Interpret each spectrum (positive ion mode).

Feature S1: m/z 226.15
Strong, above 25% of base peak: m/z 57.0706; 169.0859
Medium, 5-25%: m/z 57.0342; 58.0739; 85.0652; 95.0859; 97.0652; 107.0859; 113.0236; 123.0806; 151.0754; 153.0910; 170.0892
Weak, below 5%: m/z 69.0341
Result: No annotation. Observed at 251 s.

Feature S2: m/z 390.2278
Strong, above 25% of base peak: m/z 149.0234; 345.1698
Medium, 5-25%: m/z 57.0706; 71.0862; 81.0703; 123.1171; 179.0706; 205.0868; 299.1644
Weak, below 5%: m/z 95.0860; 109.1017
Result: By mass alone: 81.0703 C6H9+, 71.0862 C5H11+, 57.0706 C4H9+. Observed at 261 s.

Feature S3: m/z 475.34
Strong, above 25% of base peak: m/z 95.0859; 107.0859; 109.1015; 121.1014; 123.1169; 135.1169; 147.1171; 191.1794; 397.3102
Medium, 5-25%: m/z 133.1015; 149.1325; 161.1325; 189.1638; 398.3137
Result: By mass alone: 161.1325 C12H17+, 149.1325 C11H17+, 109.1015 C8H13+, 107.0859 C8H11+, 95.0859 C7H11+. Observed at 269 s.

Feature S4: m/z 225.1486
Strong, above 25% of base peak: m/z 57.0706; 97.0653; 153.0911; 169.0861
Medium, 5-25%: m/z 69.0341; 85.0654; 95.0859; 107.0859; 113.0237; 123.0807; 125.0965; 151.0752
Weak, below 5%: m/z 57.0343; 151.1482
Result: By mass alone: 113.0237 C5H5O3+, 107.0859 C8H11+, 97.0653 C6H9O+, 95.0859 C7H11+, 85.0654 C5H9O+, 69.0341 C4H5O+, 57.0706 C4H9+. Observed at 260 s.

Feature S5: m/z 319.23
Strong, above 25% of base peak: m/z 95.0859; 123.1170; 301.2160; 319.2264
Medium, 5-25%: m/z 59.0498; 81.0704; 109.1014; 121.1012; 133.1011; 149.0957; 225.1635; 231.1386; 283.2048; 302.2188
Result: By mass alone: 109.1014 C8H13+, 95.0859 C7H11+, 81.0704 C6H9+, 59.0498 C3H7O+. Observed at 246 s.

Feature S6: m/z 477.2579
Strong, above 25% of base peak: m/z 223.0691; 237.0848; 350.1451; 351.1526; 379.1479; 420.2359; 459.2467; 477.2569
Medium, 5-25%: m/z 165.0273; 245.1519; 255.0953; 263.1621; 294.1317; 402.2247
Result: No confident match or formula. Observed at 274 s.

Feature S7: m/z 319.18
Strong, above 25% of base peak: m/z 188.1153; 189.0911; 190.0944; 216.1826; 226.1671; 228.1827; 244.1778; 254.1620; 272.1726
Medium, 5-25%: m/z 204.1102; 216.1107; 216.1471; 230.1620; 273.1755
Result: No confident match or formula. Observed at 257 s.

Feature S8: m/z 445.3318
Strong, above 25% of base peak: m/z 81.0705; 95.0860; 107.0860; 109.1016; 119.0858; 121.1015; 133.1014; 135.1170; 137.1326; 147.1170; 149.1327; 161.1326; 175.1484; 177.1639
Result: By mass alone: 161.1326 C12H17+, 149.1327 C11H17+, 137.1326 C10H17+, 119.0858 C9H11+, 109.1016 C8H13+, 107.0860 C8H11+, 95.0860 C7H11+, 81.0705 C6H9+. Observed at 292 s.

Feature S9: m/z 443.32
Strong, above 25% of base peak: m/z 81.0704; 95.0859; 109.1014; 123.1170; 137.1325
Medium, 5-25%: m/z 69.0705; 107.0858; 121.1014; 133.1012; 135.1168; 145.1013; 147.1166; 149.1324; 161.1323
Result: By mass alone: 161.1323 C12H17+, 149.1324 C11H17+, 137.1325 C10H17+, 109.1014 C8H13+, 107.0858 C8H11+, 95.0859 C7H11+, 81.0704 C6H9+, 69.0705 C5H9+. Observed at 269 s.

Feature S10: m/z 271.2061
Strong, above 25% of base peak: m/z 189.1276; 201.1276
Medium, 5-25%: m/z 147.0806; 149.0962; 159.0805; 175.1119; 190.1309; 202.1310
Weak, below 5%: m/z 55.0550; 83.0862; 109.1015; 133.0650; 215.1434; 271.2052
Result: Not annotated. Observed at 276 s.

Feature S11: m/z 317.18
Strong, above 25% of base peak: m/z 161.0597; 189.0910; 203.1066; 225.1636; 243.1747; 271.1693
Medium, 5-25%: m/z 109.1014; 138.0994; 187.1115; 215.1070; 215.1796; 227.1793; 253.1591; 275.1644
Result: By mass alone: 109.1014 C8H13+. Observed at 259 s.

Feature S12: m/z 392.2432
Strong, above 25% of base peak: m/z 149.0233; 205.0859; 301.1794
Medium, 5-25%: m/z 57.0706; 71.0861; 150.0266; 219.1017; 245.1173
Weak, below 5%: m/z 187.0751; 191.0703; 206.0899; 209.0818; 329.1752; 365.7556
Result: By mass alone: 71.0861 C5H11+, 57.0706 C4H9+. Observed at 263 s.

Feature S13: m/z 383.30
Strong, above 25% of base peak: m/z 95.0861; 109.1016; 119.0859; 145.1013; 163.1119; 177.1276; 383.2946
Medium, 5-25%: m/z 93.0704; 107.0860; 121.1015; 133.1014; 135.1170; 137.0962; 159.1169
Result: By mass alone: 119.0859 C9H11+, 109.1016 C8H13+, 107.0860 C8H11+, 95.0861 C7H11+, 93.0704 C7H9+. Observed at 256 s.

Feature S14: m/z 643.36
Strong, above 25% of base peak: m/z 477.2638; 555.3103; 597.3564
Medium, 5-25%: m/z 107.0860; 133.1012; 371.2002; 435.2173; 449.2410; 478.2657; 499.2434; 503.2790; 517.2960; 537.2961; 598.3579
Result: By mass alone: 107.0860 C8H11+. Observed at 279 s.

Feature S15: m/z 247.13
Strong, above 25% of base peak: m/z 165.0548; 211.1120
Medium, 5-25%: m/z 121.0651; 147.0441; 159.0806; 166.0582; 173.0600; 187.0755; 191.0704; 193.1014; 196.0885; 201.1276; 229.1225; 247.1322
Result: Not annotated. Observed at 256 s.

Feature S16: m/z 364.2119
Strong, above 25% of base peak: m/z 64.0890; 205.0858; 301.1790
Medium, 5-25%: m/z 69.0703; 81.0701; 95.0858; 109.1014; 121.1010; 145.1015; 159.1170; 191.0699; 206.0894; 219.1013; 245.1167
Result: By mass alone: 109.1014 C8H13+, 95.0858 C7H11+, 81.0701 C6H9+, 69.0703 C5H9+. Observed at 264 s.

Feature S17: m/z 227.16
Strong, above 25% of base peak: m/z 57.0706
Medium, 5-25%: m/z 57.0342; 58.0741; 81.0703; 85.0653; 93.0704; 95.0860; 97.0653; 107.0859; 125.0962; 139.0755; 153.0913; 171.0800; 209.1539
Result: By mass alone: 107.0859 C8H11+, 95.0860 C7H11+, 93.0704 C7H9+, 81.0703 C6H9+, 57.0706 C4H9+. Observed at 245 s.

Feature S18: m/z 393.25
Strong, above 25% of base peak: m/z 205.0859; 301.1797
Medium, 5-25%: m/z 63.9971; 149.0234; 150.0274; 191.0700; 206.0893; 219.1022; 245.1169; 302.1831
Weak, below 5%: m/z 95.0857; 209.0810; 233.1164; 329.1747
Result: Unknown. Observed at 264 s.

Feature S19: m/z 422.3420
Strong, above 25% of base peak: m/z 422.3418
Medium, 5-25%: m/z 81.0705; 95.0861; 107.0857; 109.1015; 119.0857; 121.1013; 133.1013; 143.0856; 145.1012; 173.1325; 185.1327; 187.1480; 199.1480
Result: By mass alone: 173.1325 C13H17+, 143.0856 C11H11+, 119.0857 C9H11+, 109.1015 C8H13+, 107.0857 C8H11+, 95.0861 C7H11+, 81.0705 C6H9+. Observed at 245 s.

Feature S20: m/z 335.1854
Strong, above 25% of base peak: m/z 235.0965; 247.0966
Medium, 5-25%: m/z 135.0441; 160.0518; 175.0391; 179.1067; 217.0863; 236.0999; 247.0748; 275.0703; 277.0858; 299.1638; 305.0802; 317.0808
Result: Not annotated. Observed at 280 s.

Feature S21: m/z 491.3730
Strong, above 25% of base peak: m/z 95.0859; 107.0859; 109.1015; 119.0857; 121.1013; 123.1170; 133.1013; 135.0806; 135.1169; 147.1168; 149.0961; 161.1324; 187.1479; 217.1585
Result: By mass alone: 161.1324 C12H17+, 119.0857 C9H11+, 109.1015 C8H13+, 107.0859 C8H11+, 95.0859 C7H11+. Observed at 267 s.

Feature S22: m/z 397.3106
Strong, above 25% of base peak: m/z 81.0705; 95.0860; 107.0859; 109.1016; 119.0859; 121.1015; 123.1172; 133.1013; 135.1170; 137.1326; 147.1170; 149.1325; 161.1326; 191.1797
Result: By mass alone: 161.1326 C12H17+, 149.1325 C11H17+, 137.1326 C10H17+, 119.0859 C9H11+, 109.1016 C8H13+, 107.0859 C8H11+, 95.0860 C7H11+, 81.0705 C6H9+. Observed at 278 s.

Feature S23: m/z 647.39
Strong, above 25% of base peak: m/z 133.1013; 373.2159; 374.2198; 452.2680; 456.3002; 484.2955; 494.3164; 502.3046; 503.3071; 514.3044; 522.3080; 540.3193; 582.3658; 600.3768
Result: Unassigned. Observed at 278 s.

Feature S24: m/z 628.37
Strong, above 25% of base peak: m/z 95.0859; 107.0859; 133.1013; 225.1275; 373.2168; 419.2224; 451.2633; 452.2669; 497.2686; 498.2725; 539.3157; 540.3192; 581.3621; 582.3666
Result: By mass alone: 107.0859 C8H11+, 95.0859 C7H11+. Observed at 279 s.

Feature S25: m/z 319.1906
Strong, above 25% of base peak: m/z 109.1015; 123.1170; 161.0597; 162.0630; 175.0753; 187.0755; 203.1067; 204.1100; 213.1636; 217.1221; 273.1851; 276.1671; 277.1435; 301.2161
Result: By mass alone: 109.1015 C8H13+. Observed at 247 s.

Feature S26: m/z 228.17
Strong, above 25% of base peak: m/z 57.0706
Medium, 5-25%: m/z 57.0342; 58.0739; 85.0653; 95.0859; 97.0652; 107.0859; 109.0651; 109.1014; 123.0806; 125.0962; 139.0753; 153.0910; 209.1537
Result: By mass alone: 109.1014 C8H13+, 107.0859 C8H11+, 95.0859 C7H11+, 85.0653 C5H9O+, 57.0706 C4H9+, 57.0342 C3H5O+. Observed at 242 s.

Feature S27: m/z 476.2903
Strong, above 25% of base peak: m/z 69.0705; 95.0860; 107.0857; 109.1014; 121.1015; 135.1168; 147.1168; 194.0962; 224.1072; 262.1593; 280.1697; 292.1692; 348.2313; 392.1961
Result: By mass alone: 109.1014 C8H13+, 107.0857 C8H11+, 95.0860 C7H11+, 69.0705 C5H9+. Observed at 268 s.

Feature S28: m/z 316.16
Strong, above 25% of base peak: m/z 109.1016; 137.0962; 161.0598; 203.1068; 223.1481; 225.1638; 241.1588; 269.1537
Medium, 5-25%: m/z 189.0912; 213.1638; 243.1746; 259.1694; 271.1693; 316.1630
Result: By mass alone: 109.1016 C8H13+. Observed at 258 s.

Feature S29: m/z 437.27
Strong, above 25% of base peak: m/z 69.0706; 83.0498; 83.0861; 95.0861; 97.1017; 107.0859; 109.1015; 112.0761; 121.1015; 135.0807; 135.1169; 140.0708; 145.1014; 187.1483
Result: By mass alone: 109.1015 C8H13+, 107.0859 C8H11+, 97.1017 C7H13+, 95.0861 C7H11+, 83.0861 C6H11+, 83.0498 C5H7O+, 69.0706 C5H9+. Observed at 274 s.

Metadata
Sample origin: Euphorbiaceae
MS platform: Q-Exactive Plus
Preparation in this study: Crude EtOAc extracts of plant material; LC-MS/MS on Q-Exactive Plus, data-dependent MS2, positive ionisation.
Setting: New Caledonia
Material: plant crude extract
Method: Q-Exactive Plus, ddMS2, positive mode
Extract: ethyl acetate
Title: New Caledonian Euphorbiaceae part2
